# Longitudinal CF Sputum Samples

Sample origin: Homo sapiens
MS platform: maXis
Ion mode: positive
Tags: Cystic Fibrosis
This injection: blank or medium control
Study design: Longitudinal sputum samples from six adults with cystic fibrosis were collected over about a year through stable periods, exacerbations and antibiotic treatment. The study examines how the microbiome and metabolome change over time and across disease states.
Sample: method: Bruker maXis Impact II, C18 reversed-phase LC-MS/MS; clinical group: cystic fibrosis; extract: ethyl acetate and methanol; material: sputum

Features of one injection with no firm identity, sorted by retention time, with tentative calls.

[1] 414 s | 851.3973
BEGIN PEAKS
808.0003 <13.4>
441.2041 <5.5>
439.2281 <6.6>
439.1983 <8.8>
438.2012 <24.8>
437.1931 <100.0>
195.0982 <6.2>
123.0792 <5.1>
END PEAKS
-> Ion formula probably C48H60NaO12+.
Assigned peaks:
  195.0982 C9H16NaO3+

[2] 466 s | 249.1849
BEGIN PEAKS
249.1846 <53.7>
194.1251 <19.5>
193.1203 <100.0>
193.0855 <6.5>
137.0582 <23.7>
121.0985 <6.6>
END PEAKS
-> [M+H]+ of C16H24O2, probably 3',5'-Bis(tert-butyl)-4'-hydroxyacetophenone, CC(=O)c1cc(C(C)(C)C)c(O)c(C(C)(C)C)c1.
Assigned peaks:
  137.0582 C8H9O2+ (C8H16 lost)
  193.1203 C12H17O2+ from *c1cc(C(C)=O)cc(C(C)(C)C)c1O
  249.1846 precursor
Candidates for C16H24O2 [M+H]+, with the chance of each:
  3',5'-Bis(tert-butyl)-4'-hydroxyacetophenone, CC(=O)c1cc(C(C)(C)C)c(O)c(C(C)(C)C)c1: 0.86
  1-(3,5-dibutyl-4-hydroxyphenyl)ethanone, CCCCc1cc(C(C)=O)cc(CCCC)c1O: 0.04
  none of these: 0.10

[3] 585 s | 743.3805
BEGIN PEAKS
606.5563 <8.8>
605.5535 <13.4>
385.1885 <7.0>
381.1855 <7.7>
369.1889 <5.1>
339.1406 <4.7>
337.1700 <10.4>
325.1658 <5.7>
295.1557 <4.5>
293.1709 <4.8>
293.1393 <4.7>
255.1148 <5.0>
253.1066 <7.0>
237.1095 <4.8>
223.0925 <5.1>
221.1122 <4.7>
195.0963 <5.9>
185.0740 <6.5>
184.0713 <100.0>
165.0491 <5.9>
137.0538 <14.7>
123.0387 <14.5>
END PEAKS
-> No annotation.

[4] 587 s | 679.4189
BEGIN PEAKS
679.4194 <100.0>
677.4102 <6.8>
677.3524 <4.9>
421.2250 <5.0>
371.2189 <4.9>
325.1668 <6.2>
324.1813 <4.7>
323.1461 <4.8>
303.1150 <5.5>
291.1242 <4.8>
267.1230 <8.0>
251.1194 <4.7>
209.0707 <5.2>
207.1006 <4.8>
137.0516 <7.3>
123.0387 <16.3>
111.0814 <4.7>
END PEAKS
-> Composition C39H60NaO8+; not identified further. Another ion of the same compound would help confirm this.

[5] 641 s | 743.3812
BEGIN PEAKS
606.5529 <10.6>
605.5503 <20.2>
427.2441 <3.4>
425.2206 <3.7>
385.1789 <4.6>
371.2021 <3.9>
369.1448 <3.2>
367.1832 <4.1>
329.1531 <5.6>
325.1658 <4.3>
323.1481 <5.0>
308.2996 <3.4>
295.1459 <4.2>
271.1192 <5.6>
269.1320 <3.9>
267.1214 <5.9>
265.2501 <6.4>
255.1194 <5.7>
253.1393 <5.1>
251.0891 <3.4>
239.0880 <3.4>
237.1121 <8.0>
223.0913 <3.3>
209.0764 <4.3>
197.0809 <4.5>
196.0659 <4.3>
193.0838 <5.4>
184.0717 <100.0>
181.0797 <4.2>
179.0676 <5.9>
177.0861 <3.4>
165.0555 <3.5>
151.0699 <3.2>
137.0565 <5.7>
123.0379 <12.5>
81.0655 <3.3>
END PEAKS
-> No confident match or formula.

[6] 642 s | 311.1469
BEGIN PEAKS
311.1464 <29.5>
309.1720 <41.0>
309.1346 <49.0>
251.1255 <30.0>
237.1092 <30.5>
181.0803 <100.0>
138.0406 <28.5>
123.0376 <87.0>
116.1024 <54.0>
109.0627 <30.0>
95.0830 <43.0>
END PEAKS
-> Ion formula probably C14H24NaO6+. This spectrum alone may not be enough to confirm it. Some main peaks are unassigned, so the spectrum may be mixed.

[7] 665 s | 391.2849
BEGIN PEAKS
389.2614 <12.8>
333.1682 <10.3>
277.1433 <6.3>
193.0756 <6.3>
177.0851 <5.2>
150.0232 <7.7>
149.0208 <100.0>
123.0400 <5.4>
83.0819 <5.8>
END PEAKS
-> Ion formula probably C24H39O4+. Some main peaks are unassigned, so the spectrum may be mixed.

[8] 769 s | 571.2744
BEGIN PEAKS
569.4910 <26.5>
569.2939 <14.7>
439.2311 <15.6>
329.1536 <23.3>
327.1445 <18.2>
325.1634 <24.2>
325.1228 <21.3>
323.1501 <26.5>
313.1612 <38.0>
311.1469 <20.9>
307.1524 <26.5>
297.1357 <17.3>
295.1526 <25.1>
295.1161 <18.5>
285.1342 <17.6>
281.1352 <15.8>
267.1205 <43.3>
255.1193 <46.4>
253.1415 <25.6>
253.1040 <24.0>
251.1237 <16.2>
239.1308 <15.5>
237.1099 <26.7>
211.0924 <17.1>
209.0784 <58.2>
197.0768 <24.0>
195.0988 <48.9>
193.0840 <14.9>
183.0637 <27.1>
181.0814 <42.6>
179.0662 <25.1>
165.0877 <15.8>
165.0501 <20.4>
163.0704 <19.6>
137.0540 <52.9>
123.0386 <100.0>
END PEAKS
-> Ion formula probably C34H39N2O6+. This spectrum alone may not be enough to confirm it.
Assigned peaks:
  137.0540 C3H9N2O4+
  163.0704 C5H11N2O4+
  165.0501 C4H9N2O5+
  165.0877 C5H13N2O4+
  179.0662 C5H11N2O5+
  183.0637 C9H11O4+
  193.0840 C11H13O3+
  195.0988 C6H15N2O5+
  197.0768 C5H13N2O6+
  209.0784 C11H13O4+
  211.0924 C6H15N2O6+
  237.1099 C13H17O4+
  251.1237 C9H19N2O6+
  253.1040 C13H17O5+
  253.1415 C14H21O4+
  267.1205 C14H19O5+
  281.1352 C15H21O5+
  285.1342 C14H21O6+
  295.1161 C15H19O6+
  295.1526 C16H23O5+
  307.1524 C17H23O5+
  311.1469 C16H23O6+
  313.1612 C16H25O6+
  323.1501 C17H23O6+
  325.1228 C23H17O2+
  325.1634 C17H25O6+
  329.1536 C23H21O2+
Candidates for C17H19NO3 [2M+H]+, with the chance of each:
  Piperine, O=C(C=CC=Cc1ccc2c(c1)OCO2)N1CCCCC1: 0.30
  O=C(C=CC=Cc1ccc2c(c1)COO2)N1CCCCC1: 0.03
  O=C(C=CC=Cc1cccc2c1OCO2)N1CCCCC1: 0.03
  none of these: 0.64
